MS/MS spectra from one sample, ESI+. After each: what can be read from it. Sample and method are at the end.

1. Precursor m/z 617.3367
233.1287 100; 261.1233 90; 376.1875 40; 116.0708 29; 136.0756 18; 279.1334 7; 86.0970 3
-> Small ions: 136.0756 C8H10NO+, 116.0708 C5H10NO2+. Possible markers: 136.0756 (tyrosine immonium). Formula: undetermined. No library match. RT 1.3 min.

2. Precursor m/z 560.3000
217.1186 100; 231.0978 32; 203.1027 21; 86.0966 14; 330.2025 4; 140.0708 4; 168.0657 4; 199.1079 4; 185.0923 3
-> Small ions: 86.0966 C5H12N+. Formula candidates: C26H46N3O8S+ 0.44. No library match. RT 1.8 min.

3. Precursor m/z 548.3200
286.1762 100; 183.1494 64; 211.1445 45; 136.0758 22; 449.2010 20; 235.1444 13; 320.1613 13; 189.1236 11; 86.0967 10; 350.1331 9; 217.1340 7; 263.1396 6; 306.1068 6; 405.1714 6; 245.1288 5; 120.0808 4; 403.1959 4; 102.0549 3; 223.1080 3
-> Best ion formula, uncertain: C26H42N7O6+. RT 2.2 min.
Assigned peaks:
  449.2010 C19H27N7O6+•
  320.1613 C16H22N3O4+
  286.1762 C13H24N3O4+
  263.1396 C14H19N2O3+
  245.1288 C14H17N2O2+
  235.1444 C13H19N2O2+
  217.1340 C13H17N2O+
  211.1445 C11H19N2O2+
  189.1236 C8H17N2O3+
  183.1494 C10H19N2O+
  136.0758 C8H10NO+
  120.0808 C8H10N+
  86.0967 C5H12N+

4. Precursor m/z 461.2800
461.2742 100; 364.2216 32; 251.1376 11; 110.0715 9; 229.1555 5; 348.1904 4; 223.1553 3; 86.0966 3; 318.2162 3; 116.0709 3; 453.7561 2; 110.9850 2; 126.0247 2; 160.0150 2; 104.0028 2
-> Small ions: 116.0709 C5H10NO2+, 110.0715 C5H8N3+, 86.0966 C5H12N+. Possible markers: 110.0715 (histidine immonium). Formula: undetermined. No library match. RT 2.6 min.

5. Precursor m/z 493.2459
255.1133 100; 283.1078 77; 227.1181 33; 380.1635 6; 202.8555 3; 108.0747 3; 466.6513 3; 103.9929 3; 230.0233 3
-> Best ion formula, uncertain: C27H33N4O5+. Another ion of the same compound would help confirm this. RT 3.5 min.
Assigned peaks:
  283.1078 C16H15N2O3+
  255.1133 C15H15N2O2+
  227.1181 C14H15N2O+

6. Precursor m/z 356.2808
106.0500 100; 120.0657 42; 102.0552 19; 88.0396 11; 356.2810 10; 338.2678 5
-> Probably FA 17:1 amide of serine, C20H37NO4, as [M+H]+. RT 4.5 min.
Assigned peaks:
  356.2810 precursor
  120.0657 C4H10NO3+
  106.0500 C3H8NO3+
  102.0552 C4H8NO2+
  88.0396 C3H6NO2+

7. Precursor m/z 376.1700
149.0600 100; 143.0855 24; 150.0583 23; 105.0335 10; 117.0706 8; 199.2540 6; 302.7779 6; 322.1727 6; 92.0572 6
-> Small ions: 143.0855 C11H11+, 117.0706 C9H9+. Formula candidates: C19H26N3O3S+ 0.24. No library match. RT 5.0 min.

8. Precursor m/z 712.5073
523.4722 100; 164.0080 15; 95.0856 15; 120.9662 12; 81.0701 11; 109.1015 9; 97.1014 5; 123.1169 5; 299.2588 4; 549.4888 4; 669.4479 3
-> Small ions: 123.1169 C9H15+, 109.1015 C8H13+, 97.1014 C7H13+, 95.0856 C7H11+, 81.0701 C6H9+. Formula: undetermined. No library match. RT 5.2 min.

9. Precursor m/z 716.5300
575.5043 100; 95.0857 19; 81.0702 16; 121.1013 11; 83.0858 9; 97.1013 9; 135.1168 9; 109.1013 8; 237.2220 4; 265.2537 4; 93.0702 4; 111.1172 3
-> Small ions: 135.1168 C10H15+, 121.1013 C9H13+, 109.1013 C8H13+, 97.1013 C7H13+, 95.0857 C7H11+, 83.0858 C6H11+, 81.0702 C6H9+. Formula candidates: C39H74NO10+ 0.50. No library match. RT 7.7 min.

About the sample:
Listed for the study as a whole: Pseudomonas, Bacillus
Instrument: Q Exactive
Preparation in this study: Agar sections from petri dish cultures on LB; UHPLC C18 Kinetex column, water/acetonitrile with 0.1% formic acid gradient; Q Exactive positive mode data-dependent MS/MS.
Run details: time: 72 h; medium: LB agar
Title: Pseud Bac timecourse 2
